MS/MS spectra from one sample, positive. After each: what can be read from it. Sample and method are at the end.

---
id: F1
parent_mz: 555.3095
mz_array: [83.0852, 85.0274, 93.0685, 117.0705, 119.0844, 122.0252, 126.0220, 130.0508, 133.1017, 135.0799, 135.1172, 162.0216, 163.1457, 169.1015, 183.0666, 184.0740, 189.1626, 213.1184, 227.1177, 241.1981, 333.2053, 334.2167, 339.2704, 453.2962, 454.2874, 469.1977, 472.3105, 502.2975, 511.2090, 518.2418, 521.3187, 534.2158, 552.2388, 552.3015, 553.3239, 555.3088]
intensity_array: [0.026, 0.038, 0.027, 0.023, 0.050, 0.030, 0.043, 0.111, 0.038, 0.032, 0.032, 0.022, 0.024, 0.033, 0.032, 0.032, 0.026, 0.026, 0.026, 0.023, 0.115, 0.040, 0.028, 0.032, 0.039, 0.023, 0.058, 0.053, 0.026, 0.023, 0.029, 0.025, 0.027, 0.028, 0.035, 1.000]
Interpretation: Small ions: 169.1015 C13H13+, 135.1172 C10H15+, 133.1017 C10H13+, 83.0852 C6H11+. No formula scored well. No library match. Retention 333 s.

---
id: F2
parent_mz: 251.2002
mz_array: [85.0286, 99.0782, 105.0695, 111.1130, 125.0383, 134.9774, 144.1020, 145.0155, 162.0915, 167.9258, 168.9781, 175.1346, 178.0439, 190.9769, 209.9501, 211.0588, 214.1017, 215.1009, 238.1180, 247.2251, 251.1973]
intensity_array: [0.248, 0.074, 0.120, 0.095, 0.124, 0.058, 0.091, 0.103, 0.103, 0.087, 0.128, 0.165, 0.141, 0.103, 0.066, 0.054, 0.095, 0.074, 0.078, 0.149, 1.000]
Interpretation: Small ions: 105.0695 C8H9+, 85.0286 C4H5O2+. No formula scored well. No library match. Retention 334 s.

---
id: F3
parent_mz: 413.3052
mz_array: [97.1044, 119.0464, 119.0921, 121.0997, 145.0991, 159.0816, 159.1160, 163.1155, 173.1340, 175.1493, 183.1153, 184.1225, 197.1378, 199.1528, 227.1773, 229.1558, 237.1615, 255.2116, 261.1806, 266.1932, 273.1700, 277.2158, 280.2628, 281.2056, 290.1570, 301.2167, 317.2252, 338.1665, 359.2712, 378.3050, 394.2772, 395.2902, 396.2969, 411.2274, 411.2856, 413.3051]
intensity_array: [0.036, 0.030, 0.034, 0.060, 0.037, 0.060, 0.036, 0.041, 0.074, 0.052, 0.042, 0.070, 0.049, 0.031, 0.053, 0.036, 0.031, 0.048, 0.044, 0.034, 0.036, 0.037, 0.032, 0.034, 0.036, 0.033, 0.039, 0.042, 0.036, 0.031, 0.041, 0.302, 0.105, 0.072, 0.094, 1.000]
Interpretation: Ion C27H41O3+, likely [M+H]+ of C27H40O3; structure open. Retention 334 s.

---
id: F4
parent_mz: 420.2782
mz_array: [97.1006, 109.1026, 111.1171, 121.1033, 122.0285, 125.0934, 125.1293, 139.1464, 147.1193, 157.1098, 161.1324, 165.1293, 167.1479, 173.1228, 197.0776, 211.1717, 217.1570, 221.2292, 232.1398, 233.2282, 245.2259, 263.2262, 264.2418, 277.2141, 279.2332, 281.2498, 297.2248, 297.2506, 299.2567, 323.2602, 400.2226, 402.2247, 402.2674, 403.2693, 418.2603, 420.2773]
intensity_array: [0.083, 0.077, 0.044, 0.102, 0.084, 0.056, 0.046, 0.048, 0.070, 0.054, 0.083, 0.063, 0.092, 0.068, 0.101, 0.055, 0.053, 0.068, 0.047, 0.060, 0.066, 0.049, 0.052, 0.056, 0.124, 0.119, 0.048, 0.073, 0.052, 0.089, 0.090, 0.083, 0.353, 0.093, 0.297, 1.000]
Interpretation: Tentative composition C21H42NO5S+. This scan alone may not settle the call. Retention 335 s.

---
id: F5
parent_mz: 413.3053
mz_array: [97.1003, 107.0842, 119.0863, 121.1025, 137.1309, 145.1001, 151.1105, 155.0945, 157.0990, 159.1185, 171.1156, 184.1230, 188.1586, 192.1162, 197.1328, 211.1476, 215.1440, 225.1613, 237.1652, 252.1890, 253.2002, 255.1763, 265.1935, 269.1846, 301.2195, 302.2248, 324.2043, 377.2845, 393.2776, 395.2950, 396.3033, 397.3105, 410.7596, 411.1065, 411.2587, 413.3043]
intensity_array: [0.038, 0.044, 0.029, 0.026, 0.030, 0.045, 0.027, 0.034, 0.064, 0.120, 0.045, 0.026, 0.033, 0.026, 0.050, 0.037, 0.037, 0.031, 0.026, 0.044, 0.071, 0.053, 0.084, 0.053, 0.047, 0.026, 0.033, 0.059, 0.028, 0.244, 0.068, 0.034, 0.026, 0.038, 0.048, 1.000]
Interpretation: Ion formula C27H41O3+; adduct and structure open. Retention 335 s.

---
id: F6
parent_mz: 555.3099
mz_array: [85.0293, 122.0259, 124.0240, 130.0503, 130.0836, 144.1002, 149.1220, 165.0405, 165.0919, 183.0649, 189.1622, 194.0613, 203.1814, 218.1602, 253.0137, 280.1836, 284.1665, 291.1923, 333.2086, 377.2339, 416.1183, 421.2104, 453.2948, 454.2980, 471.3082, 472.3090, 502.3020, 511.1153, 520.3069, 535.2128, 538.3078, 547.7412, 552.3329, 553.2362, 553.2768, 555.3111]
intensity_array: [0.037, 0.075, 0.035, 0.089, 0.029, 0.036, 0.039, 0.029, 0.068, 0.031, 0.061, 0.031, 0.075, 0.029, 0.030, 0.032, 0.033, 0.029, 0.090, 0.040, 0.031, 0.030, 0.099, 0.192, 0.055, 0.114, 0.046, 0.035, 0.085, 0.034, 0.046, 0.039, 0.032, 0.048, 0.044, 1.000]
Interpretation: Small ions: 165.0405 C6H5N4O2+, 130.0503 C5H8NO3+. No formula scored well. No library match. Retention 335 s.

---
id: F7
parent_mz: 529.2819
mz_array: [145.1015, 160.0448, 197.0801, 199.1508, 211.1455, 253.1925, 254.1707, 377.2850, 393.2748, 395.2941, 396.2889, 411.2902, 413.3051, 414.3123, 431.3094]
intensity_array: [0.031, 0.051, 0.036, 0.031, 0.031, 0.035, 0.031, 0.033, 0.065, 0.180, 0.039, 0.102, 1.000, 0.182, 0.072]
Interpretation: Tentative composition C27H45O8S+. This scan alone may not settle the call. Retention 335 s.

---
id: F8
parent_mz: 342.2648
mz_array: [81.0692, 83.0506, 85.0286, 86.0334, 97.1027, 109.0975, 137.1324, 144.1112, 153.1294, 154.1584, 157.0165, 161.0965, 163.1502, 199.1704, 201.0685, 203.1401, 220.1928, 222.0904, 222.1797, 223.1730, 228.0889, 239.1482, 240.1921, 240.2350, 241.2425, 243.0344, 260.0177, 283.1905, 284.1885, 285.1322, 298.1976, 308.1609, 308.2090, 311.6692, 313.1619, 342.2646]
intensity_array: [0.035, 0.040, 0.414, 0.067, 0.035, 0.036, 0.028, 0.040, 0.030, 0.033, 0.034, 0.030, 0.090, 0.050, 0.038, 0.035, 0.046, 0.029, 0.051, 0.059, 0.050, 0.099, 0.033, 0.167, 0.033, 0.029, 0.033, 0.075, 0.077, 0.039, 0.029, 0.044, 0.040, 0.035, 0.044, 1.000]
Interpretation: Ion formula C19H36NO4+; adduct and structure open. This scan alone may not settle the call. Retention 335 s.

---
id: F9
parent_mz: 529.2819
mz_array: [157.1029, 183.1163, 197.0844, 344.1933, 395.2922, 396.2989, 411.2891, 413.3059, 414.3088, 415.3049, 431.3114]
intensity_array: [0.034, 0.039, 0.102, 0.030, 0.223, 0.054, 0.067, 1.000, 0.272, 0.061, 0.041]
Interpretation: Ion formula C27H45O8S+; adduct and structure open. This scan alone may not settle the call. Retention 336 s.

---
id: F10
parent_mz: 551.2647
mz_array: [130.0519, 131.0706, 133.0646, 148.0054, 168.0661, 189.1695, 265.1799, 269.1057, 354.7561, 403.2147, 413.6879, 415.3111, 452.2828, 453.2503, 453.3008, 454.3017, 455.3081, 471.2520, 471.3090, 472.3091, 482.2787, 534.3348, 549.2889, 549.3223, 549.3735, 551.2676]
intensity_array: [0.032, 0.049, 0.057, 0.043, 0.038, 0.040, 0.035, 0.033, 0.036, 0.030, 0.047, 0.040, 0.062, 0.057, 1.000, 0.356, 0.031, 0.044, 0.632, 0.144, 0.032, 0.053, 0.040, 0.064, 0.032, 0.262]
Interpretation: Tentative composition C27H44NaO8S+. Another ion of the same compound would help confirm this. Retention 336 s.

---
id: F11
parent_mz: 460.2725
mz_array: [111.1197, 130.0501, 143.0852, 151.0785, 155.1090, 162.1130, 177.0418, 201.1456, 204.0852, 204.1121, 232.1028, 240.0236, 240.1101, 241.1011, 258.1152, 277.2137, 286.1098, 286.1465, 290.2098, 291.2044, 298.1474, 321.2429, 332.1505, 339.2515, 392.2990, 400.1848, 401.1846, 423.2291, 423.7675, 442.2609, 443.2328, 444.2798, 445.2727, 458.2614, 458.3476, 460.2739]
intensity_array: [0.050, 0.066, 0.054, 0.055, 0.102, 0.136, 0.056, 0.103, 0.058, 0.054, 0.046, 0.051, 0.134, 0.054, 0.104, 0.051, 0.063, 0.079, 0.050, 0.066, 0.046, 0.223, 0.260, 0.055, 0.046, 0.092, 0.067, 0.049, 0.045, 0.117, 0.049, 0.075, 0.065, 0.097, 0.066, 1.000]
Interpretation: Small ions: 162.1130 C7H16NO3+, 143.0852 C11H11+, 130.0501 C5H8NO3+. No formula scored well. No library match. Retention 336 s.

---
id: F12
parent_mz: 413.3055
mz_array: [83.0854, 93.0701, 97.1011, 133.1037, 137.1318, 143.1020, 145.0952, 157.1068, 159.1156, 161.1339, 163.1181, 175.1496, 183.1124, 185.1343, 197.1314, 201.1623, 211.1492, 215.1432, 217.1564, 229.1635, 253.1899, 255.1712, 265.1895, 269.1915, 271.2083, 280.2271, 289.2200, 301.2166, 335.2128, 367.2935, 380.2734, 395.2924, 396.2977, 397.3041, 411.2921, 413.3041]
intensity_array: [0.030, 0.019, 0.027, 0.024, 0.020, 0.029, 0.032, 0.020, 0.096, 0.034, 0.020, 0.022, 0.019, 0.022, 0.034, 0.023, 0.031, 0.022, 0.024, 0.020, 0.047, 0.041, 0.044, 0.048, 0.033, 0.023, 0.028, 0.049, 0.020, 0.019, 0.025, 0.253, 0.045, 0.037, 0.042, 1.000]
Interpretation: Ion C27H41O3+, likely [M+H]+ of C27H40O3; structure open. Retention 337 s.

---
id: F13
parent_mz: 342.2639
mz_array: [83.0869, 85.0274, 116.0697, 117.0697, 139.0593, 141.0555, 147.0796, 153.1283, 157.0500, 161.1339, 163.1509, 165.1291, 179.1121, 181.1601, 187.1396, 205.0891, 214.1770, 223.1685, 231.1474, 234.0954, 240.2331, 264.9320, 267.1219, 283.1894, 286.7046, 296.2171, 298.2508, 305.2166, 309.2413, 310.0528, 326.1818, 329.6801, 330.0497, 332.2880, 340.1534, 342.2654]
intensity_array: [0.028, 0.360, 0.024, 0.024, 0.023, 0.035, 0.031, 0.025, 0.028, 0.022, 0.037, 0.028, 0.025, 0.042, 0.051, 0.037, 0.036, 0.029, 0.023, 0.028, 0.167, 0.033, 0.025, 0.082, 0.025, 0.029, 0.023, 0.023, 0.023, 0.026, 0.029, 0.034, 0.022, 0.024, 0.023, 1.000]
annotation: [null, "C4H5O2+", "C5H10NO2+", "C9H9+", null, "C7H9O3+", "C10H11O+ loss of C9H25NO3", "C10H17O+ loss of C9H19NO3", "C7H9O4+ loss of C12H27N", null, null, null, null, null, null, null, null, "C14H23O2+ loss of C5H13NO2", null, null, "C15H30NO+ loss of C4H6O3", null, null, null, null, null, null, null, null, null, null, null, null, null, null, "C19H36NO4+ precursor"]
Interpretation: Tentative composition C19H36NO4+. Likely class: Fatty Acyls. Retention 337 s.

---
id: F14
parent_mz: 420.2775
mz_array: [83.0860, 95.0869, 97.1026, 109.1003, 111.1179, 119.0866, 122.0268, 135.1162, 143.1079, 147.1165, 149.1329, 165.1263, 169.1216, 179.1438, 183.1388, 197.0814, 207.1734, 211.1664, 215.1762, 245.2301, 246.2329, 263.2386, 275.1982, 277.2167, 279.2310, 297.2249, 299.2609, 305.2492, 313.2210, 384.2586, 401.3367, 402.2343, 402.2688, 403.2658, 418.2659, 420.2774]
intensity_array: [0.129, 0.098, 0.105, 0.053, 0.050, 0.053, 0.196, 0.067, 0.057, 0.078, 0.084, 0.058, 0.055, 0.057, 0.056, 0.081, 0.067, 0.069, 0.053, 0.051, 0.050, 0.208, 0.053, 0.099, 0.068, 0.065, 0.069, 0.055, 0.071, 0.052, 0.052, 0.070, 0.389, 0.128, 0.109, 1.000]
annotation: ["C6H11+", null, null, "C8H13+", "C8H15+", null, "C3H8NO2S+", "C10H15+", null, "C11H15+", "C11H17+", null, "C10H17O2+", "C12H19O+", "C11H19O2+", "C10H13O4+", null, null, null, "C15H33S+ loss of C6H9NO5", null, null, null, "C18H29O2+ loss of C3H13NO3S", "C18H31O2+ loss of C3H11NO3S", "C18H33OS+ loss of C3H9NO4", null, null, null, null, null, null, "C21H40NO4S+ loss of H2O", null, null, "C21H42NO5S+ precursor"]
Interpretation: Tentative composition C21H42NO5S+. Retention 338 s.

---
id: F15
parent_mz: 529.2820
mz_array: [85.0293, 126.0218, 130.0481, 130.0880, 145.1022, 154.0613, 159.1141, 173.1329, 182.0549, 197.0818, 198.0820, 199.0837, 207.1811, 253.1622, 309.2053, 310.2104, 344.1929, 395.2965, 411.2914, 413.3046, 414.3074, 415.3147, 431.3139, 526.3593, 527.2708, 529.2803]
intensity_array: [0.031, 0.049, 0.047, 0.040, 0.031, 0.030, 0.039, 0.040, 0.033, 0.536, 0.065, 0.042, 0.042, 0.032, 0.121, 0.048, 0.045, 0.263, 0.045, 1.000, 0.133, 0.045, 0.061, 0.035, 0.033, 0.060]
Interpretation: Ion formula C27H45O8S+; adduct and structure open. This scan alone may not settle the call. Retention 338 s.

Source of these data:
Source: Mus musculus
Acquired on: maXis
Treatment: high-fat diet
Strain: C57Bl/6
Method: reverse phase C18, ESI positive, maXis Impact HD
Health: NASH, obesity, ABX
Antibiotics: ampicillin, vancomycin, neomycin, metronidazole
Time: 6 months
Material: feces
Extract: ethanol-water (9:1)
Data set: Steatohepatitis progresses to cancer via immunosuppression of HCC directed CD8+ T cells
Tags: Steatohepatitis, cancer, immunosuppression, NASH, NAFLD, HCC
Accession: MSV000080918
